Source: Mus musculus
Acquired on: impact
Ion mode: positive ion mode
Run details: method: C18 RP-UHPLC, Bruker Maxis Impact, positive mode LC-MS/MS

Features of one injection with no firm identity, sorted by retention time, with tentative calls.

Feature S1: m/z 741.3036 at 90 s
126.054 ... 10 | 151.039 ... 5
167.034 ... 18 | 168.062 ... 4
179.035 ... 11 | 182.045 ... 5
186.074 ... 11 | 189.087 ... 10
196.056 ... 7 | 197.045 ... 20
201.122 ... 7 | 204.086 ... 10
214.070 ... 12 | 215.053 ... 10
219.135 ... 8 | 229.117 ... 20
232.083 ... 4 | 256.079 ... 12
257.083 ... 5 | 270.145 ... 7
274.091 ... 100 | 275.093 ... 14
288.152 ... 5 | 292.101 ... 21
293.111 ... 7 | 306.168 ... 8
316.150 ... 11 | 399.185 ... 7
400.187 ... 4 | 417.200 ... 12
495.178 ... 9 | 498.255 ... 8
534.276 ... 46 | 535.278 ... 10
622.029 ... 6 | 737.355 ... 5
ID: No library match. Candidate ion formulas, none certain: C29H49N4O18+ (100% of fragment height). Losses from the precursor: C12H20O10 to 417.200.

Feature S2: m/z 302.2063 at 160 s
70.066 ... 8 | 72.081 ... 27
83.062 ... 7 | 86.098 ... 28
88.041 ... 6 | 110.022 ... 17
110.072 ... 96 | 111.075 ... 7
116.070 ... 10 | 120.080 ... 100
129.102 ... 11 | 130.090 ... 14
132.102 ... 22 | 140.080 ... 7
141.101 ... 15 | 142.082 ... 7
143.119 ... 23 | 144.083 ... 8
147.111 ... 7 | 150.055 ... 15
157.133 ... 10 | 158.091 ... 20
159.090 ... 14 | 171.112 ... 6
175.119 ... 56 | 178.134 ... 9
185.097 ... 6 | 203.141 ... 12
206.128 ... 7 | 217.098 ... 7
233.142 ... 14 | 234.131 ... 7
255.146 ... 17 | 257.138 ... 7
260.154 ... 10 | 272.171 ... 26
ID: Ion C14H28N3O4+, likely [M+H]+ of C14H27N3O4; structure open. A better scan would help confirm this. Estimated probability 0.80.
Candidates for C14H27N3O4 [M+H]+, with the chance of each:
  Ala-Leu-Val, CC(C)CC(NC(=O)C(C)N)C(=O)NC(C(=O)O)C(C)C (0.09)
  Ala-Ile-Val, CCC(C)C(NC(=O)C(C)N)C(=O)NC(C(=O)O)C(C)C (0.08)
  none of these (0.83)
Fragment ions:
  72.081 C4H10N+
  110.072 C5H8N3+
  116.070 C5H10NO2+
  132.102 C6H14NO2+
  141.101 C7H13N2O+
  143.119 C7H15N2O+
  150.055 C8H8NO2+
  157.133 C8H17N2O+
  203.141 C12H17N3+•
  206.128 C11H16N3O+ loss of C3H12O3
  233.142 C14H19NO2+•
  255.146 C13H21NO4+•

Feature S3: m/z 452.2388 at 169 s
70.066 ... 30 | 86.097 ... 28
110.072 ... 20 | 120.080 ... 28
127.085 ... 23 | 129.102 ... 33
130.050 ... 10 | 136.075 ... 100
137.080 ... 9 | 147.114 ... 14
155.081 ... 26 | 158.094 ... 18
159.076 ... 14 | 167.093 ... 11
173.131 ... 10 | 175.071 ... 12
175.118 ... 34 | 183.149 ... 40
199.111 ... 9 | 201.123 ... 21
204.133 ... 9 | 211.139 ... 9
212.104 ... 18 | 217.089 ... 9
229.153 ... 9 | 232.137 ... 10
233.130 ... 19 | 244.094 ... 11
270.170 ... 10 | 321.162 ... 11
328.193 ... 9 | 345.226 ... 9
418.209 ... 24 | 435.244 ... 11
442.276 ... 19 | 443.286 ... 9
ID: Tentative composition C20H35N3NaO7+. Another ion of the same compound would help confirm this. Estimated probability 0.53.
Fragment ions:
  86.097 C5H12N+
  110.072 C5H8N3+
  130.050 C5H8NO3+
  136.075 C8H10NO+
  155.081 C7H11N2O2+
  158.094 C9H13NNa+
  159.076 C6H11N2O3+
  167.093 C9H13NO2+•
  175.071 C6H11N2O4+
  183.149 C10H19N2O+
  199.111 C14H15O+
  201.123 C9H17N2O3+
  204.133 C8H18N3O3+
  212.104 C12H15NNaO+
  229.153 C9H22N2NaO3+
  244.094 C12H15NNaO3+
  270.170 C14H24NO4+
  321.162 C11H26N2NaO7+

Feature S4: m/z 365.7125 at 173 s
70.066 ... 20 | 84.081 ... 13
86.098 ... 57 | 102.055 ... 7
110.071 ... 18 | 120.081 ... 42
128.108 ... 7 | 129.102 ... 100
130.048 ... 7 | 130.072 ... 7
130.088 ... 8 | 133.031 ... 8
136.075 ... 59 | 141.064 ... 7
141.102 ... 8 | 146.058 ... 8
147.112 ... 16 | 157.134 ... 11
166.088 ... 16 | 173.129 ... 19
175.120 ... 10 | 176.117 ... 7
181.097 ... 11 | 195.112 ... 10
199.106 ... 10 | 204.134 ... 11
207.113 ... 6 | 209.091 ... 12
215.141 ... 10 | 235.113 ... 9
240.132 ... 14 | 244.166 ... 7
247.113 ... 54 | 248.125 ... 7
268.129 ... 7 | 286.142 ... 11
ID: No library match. No confident formula. By mass alone: 157.134 C8H17N2O+, 141.102 C7H13N2O+, 110.071 C5H8N3+, 102.055 C4H8NO2+, 84.081 C5H10N+. Often a marker: 110.071 (histidine immonium); isomers are possible.

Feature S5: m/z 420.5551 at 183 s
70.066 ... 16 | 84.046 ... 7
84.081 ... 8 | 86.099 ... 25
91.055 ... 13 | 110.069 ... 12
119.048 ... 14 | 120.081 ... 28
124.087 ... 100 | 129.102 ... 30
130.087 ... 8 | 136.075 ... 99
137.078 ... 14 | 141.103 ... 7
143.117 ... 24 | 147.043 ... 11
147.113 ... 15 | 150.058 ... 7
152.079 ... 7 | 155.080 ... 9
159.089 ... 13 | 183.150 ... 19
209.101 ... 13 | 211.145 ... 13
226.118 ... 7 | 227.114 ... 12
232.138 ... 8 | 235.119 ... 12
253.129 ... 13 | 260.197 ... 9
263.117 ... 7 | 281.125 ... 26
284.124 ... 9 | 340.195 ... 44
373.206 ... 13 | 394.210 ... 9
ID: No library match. No confident formula. By mass alone: 141.103 C7H13N2O+, 130.087 C6H12NO2+, 124.087 C6H10N3+, 91.055 C7H7+, 84.081 C5H10N+.

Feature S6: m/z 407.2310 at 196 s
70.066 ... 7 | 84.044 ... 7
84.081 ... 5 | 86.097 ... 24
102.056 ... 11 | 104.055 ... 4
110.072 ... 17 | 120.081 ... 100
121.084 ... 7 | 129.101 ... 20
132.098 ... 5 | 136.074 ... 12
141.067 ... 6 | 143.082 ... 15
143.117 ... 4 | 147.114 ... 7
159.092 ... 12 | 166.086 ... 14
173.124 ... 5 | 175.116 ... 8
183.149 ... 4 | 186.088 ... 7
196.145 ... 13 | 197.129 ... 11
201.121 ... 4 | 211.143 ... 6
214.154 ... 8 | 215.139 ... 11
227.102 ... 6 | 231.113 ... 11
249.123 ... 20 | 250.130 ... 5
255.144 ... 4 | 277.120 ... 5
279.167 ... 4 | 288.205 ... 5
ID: Tentatively Gln-Leu-Phe, CC(C)CC(NC(=O)C(N)CCC(N)=O)C(=O)NC(Cc1ccccc1)C(=O)O or a related isomer (C20H30N4O5, [M+H]+). Estimated probability 0.52.
Fragment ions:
  84.044 C4H6NO+
  84.081 C5H10N+
  86.097 C5H12N+
  102.056 C4H8NO2+
  143.082 C6H11N2O2+
  143.117 C7H15N2O+
  147.114 C6H15N2O2+
  159.092 C10H11N2+
  166.086 C9H12NO2+
  183.149 C10H19N2O+
  186.088 C7H12N3O3+
  196.145 C10H18N3O+
  197.129 C10H17N2O2+
  211.143 C11H19N2O2+
  214.154 C10H20N3O2+
  215.139 C10H19N2O3+
  227.102 C10H15N2O4+
  231.113 C13H15N2O2+
  249.123 C13H17N2O3+
  279.167 C10H23N4O5+

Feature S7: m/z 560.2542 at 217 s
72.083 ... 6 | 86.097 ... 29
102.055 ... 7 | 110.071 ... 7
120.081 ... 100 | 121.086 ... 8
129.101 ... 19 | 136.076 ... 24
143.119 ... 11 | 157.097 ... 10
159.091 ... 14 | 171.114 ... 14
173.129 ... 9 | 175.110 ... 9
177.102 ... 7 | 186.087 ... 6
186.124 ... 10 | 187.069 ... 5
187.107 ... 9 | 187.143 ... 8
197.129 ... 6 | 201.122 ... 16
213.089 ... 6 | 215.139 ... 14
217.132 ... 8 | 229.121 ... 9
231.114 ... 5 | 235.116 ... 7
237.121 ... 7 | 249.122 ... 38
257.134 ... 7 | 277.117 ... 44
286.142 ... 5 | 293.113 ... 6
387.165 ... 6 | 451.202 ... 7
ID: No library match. No confident formula. By mass alone: 157.097 C7H13N2O2+, 143.119 C7H15N2O+, 136.076 C8H10NO+, 110.071 C5H8N3+, 102.055 C4H8NO2+, 86.097 C5H12N+. Often a marker: 136.076 (tyrosine immonium), 86.097 (leucine or isoleucine immonium); isomers are possible.

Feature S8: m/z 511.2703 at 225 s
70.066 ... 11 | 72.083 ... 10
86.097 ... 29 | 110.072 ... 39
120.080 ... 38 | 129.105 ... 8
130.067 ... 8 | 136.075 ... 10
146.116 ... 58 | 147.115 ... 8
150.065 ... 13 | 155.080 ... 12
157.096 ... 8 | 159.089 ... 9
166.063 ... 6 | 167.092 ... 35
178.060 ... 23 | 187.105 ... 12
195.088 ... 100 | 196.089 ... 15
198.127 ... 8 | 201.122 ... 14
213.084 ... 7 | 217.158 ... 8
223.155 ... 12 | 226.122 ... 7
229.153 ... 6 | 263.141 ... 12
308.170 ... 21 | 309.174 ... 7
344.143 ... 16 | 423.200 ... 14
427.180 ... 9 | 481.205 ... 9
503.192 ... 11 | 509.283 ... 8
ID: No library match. No confident formula. By mass alone: 86.097 C5H12N+. Often a marker: 86.097 (leucine or isoleucine immonium); isomers are possible.

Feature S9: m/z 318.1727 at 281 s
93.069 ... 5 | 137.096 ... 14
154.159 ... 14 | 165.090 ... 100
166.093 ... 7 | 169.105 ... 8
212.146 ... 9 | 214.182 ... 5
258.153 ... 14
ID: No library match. Candidate ion formulas, none certain: C15H28NO4S+ (79% of fragment height). Top candidate: [M+H]+ of C15H27NO4S. If C15H28NO4S+: fragments: 258.153 C13H24NO2S+, 212.146 C12H22NS+, 169.105 C10H17S+, 165.090 C10H13O2+, 154.159 C10H20N+, 137.096 C9H13O+.

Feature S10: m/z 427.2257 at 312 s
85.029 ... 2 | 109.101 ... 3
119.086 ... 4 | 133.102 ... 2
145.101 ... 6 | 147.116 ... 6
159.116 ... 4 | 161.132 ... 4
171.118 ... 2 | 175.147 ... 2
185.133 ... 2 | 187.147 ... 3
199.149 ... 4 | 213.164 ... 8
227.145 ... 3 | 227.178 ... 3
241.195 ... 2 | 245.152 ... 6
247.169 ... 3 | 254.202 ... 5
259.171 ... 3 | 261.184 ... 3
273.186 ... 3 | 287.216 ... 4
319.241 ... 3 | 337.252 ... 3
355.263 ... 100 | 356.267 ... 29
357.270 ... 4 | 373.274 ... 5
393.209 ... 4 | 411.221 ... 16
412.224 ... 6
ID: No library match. No confident formula. By mass alone: 147.116 C11H15+, 145.101 C11H13+.

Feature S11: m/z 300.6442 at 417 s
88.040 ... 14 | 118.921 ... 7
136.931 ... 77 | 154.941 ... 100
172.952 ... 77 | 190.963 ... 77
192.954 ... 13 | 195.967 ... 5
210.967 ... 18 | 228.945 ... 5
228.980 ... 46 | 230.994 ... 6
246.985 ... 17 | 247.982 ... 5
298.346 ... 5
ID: Likely inorganic or metal-containing ion. Estimated probability 0.80.
